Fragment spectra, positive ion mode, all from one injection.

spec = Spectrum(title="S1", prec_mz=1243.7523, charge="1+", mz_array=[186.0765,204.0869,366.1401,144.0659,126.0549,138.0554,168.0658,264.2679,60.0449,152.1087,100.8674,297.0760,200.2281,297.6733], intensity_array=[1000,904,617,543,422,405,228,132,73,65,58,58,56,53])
Tentatively iGb4Cer t18:0/16:1, CCCCCCC=CCCCCCCCC(=O)NC(COC1OC(CO)C(OC2OC(CO)C(O)C(OC3OC(CO)C(O)C(OC4OC(CO)C(O)C(O)C4NC(C)=O)C3O)C2O)C(O)C1O)C(O)C(O)CCCCCCCCCCCCCC or a related isomer (C60H110N2O24, [M+H]+). Likely class: Sphingolipids. Confidence 0.52. Retention time: 8.7 min.

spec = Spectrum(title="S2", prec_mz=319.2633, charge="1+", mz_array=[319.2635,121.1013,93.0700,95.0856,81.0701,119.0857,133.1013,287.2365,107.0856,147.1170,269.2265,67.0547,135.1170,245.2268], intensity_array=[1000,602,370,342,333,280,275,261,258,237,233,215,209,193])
Neutral losses: CH4O to 287.2365. Peaks explained: 121.1013 C9H13+, 95.0856 C7H11+, 93.0700 C7H9+, 81.0701 C6H9+. Tentatively the lipid FA 20:3;O methyl ester (C21H36O3, [M+H-H2O]+). Confidence 0.74. Retention time: 8.7 min.

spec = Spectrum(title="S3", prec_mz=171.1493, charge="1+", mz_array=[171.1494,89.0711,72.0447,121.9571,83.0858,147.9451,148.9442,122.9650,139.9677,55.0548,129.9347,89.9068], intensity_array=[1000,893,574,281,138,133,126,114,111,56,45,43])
Likely formula C9H18N2O ([M+H]+, ion C9H19N2O+). This scan alone may not settle the call. Confidence 0.92. Retention time: 8.7 min.
Structure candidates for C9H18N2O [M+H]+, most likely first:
- 3-Cyclohexyl-1,1-dimethylurea, CN(C)C(=O)NC1CCCCC1 0.44
- none of these 0.56

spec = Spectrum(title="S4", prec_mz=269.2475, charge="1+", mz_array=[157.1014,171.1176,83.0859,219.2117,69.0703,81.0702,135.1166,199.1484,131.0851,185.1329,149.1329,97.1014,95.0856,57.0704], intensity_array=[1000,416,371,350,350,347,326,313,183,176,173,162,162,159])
Main product ions: 219.2117 C16H27+, 135.1166 C10H15+, 97.1014 C7H13+, 83.0859 C6H11+, 81.0702 C6H9+, 69.0703 C5H9+. Ion formula C17H33O2+; adduct and structure open. Confidence 1.00. Retention time: 8.7 min.

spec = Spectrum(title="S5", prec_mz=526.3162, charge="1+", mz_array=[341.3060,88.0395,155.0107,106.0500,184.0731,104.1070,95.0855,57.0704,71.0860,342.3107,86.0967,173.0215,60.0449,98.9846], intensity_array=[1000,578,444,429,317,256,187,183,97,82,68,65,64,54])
Fragment formulas: 341.3060 C21H41O3+, 155.0107 C3H8O5P+, 88.0395 C3H6NO2+. Tentatively the lipid LPS 18:0 (C24H48NO9P, [M+H]+). Confidence 0.91. Retention time: 8.7 min.

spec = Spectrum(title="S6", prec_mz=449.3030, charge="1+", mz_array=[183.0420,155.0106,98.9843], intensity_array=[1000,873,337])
Tentative composition C23H46O6P+. This scan alone may not settle the call. Confidence 0.73. Retention time: 8.7 min.

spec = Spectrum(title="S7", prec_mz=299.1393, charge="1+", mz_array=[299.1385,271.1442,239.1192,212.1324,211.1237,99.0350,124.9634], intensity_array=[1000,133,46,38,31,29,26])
Neutral losses: CO to 271.1442, C2H4O2 to 239.1192. Likely formula C17H18N2O3 ([M+H]+, ion C17H19N2O3+). Confidence 0.83. Retention time: 8.8 min.
Structure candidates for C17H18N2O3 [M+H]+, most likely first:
- COC(=O)N1C(=O)C(=Cc2[nH]c(C)cc2C)C2=CCCC=C21 0.14
- CN(C)c1ccc2c(c1)CCC(=O)C1=C2NC(C(=O)O)C=C1 0.10
- methyl 1-(8-formylquinolin-7-yl)piperidine-2-carboxylate, COC(=O)C1CCCCN1c1ccc2cccnc2c1C=O 0.07
- COC(=O)CN1C(=O)Cn2c3c(c4cccc1c42)CCCC3 0.07
- COC(=O)C(C)NC(=O)c1ccc(-c2cccc(C)c2)nc1 0.07
- none of these 0.55

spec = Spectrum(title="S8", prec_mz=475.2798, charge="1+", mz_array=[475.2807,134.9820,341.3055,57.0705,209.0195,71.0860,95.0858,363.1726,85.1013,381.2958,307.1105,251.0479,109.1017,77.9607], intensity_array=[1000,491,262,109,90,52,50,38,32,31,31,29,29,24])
Tentatively CCCCCCCCCCCCCCCCCC(=O)OCC(O)COP(=O)(O)OC or a related isomer (C22H45O7P, [M+Na]+). Likely class: Glycerophospholipids. Confidence 0.58. Retention time: 8.8 min.
Structure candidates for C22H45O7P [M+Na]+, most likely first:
- CCCCCCCCCCCCCCCCCC(=O)OCC(O)COP(=O)(O)OC 0.58
- CCCCCCCCCCCCCCCCCC(=O)OC(CO)COP(=O)(O)OC (in silico) 0.05
- none of these 0.37

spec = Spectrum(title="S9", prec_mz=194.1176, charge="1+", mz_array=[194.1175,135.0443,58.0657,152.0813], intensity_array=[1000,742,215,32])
Neutral losses: C3H9N to 135.0443. Fragment formulas: 135.0443 C8H7O2+, 58.0657 C3H8N+. [M]+ of C11H16NO2; best candidate, uncertain: (4-carboxyphenyl)methyl-trimethylazanium, C[N+](C)(C)Cc1ccc(C(=O)O)cc1. Confidence 0.57. Retention time: 8.8 min.
Structure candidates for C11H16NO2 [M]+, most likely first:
- (4-carboxyphenyl)methyl-trimethylazanium, C[N+](C)(C)Cc1ccc(C(=O)O)cc1 0.57
- (3-carboxyphenyl)methyl-trimethylazanium, C[N+](C)(C)Cc1cccc(C(=O)O)c1 0.06
- none of these 0.37

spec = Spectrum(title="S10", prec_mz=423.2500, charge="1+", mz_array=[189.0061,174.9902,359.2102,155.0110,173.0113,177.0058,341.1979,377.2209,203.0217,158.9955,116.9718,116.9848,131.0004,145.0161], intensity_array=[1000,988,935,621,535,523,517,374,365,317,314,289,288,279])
Formula: undetermined. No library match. Retention time: 8.8 min.

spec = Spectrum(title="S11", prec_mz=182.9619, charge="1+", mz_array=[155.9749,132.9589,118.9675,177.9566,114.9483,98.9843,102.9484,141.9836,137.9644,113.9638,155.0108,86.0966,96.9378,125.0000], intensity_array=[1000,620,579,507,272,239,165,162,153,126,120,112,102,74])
Likely inorganic or metal-containing ion. Confidence 0.80. Retention time: 8.8 min.

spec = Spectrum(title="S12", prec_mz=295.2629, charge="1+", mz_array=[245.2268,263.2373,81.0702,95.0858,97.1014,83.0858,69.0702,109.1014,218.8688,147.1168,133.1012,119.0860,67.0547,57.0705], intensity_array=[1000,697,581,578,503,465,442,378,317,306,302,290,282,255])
Neutral losses: CH4O to 263.2373. Tentatively the lipid FA 18:1;O methyl ester (C19H36O3, [M+H-H2O]+). Confidence 0.66. Retention time: 8.9 min.

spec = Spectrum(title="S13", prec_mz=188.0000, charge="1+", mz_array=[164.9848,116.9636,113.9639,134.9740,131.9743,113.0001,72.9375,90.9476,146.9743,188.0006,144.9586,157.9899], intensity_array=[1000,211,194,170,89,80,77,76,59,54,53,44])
Likely inorganic or metal-containing ion. Confidence 0.80. Retention time: 8.9 min.

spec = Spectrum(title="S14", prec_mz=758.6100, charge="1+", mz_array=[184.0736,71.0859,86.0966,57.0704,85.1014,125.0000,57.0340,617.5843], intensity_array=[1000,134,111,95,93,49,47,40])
Small ions: 86.0966 C5H12N+, 85.1014 C6H13+, 71.0859 C5H11+, 57.0704 C4H9+. Formula: undetermined. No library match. Retention time: 8.9 min.

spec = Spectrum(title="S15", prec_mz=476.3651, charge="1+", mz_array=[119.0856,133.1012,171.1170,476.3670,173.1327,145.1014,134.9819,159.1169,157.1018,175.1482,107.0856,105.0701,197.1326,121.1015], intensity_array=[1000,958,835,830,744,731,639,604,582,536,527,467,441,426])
Small ions: 173.1327 C13H17+, 171.1170 C13H15+, 145.1014 C11H13+, 133.1012 C10H13+, 119.0856 C9H11+. Formula candidates: C29H51NO2P+ 0.11. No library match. Retention time: 9.0 min.

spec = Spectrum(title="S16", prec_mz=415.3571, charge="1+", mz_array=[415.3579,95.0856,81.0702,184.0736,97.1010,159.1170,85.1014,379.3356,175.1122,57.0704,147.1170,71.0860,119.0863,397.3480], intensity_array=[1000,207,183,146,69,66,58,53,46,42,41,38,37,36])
Neutral losses: H2O to 397.3480, 2 H2O to 379.3356. Small ions: 159.1170 C12H15+, 97.1010 C7H13+, 95.0856 C7H11+, 85.1014 C6H13+, 81.0702 C6H9+. Formula: undetermined. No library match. Retention time: 9.0 min.

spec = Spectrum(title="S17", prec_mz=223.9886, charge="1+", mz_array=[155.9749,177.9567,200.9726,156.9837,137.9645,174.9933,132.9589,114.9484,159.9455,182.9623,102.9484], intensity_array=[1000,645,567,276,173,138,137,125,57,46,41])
Likely inorganic or metal-containing ion. Confidence 0.80. Retention time: 9.0 min.

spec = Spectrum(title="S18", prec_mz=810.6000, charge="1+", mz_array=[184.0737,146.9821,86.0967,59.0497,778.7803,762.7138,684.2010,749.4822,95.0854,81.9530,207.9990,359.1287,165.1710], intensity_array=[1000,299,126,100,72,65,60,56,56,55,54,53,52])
Lipid PC 38:4 (C46H84NO8P, [M+H]+); chains and positions are not fixed. This scan alone may not settle the call. Confidence 0.91. Retention time: 9.0 min.

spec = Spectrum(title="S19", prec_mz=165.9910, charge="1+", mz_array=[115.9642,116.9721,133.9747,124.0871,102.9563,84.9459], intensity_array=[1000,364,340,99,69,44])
Likely inorganic or metal-containing ion. Confidence 0.80. Retention time: 9.0 min.

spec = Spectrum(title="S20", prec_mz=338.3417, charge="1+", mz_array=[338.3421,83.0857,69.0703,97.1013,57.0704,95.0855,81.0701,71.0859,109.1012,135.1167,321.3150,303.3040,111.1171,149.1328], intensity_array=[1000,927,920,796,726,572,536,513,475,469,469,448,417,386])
Neutral losses: NH3 to 321.3150, H2O + NH3 to 303.3040. Likely formula C22H43NO ([M+H]+, ion C22H44NO+). Likely class: Fatty Acyls. Confidence 0.94. Retention time: 9.0 min.

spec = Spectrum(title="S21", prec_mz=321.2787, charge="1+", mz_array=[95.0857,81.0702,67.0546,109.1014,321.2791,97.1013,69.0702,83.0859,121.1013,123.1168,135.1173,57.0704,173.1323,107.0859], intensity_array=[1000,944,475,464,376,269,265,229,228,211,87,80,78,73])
Tentatively the lipid FA 20:2;O methyl ester (C21H38O3, [M+H-H2O]+). Confidence 0.85. Retention time: 9.0 min.

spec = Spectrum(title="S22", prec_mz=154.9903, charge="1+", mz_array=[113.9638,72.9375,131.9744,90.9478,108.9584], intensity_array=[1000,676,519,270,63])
Likely inorganic or metal-containing ion. Confidence 0.80. Retention time: 9.0 min.

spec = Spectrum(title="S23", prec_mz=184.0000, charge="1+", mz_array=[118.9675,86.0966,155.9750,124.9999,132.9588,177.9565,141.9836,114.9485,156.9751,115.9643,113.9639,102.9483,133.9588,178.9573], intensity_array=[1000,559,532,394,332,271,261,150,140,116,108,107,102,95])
Likely inorganic or metal-containing ion. Confidence 0.80. Retention time: 9.0 min.

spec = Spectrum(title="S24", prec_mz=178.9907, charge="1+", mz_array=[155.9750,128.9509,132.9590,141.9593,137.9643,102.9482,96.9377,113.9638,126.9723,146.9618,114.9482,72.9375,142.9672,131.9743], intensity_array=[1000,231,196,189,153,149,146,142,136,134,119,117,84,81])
Likely inorganic or metal-containing ion. Confidence 0.80. Retention time: 9.0 min.

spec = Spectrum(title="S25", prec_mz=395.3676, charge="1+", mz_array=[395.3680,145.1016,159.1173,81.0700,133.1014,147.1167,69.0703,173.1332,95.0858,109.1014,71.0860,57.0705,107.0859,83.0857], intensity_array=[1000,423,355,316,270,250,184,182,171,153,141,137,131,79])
Likely formula C29H50O2 ([M+H-2H2O]+, ion C29H47+). Likely class: Steroids and steroid derivatives. Confidence 0.86. Retention time: 9.0 min.

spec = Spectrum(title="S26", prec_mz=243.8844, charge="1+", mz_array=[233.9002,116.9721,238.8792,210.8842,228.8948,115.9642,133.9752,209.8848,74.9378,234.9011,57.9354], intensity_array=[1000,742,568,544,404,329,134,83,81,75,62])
Likely inorganic or metal-containing ion. Confidence 0.80. Retention time: 9.1 min.

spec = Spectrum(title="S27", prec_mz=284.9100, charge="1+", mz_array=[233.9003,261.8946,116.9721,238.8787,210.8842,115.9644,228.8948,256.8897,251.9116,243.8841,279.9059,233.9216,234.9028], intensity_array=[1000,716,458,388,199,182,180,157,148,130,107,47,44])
Likely inorganic or metal-containing ion. Confidence 0.80. Retention time: 9.2 min.

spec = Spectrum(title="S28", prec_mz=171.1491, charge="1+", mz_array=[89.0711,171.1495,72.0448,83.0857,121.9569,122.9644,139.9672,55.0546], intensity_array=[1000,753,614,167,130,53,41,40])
Fragments: 89.0711 C3H9N2O+, 83.0857 C6H11+, 72.0448 C3H6NO+, 55.0546 C4H7+. Likely formula C9H18N2O ([M+H]+, ion C9H19N2O+). Confidence 0.89. Retention time: 9.2 min.
Structure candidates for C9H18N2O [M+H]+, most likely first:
- 3-Cyclohexyl-1,1-dimethylurea, CN(C)C(=O)NC1CCCCC1 0.28
- none of these 0.72

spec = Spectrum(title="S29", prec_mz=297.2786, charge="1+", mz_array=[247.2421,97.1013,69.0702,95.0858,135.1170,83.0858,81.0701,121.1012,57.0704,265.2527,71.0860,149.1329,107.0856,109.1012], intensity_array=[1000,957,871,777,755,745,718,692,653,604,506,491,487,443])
Neutral losses: CH4O to 265.2527. Main product ions: 247.2421 C18H31+, 135.1170 C10H15+, 97.1013 C7H13+, 95.0858 C7H11+, 83.0858 C6H11+, 69.0702 C5H9+. Tentatively the lipid FA 18:1 methyl ester (C19H36O2, [M+H]+). Confidence 0.65. Retention time: 9.2 min.

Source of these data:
Source: Mus musculus
MS platform: Q Exactive
Study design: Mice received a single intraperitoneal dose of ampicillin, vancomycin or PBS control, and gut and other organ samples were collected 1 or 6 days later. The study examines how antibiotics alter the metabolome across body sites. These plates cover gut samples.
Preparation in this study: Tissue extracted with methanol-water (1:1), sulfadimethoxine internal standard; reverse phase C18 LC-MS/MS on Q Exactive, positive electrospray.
Extract: methanol-water (1:1)
Method: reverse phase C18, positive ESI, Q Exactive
Material: ileum
Project: ABX 3D Mouse Plates 1-16
MassIVE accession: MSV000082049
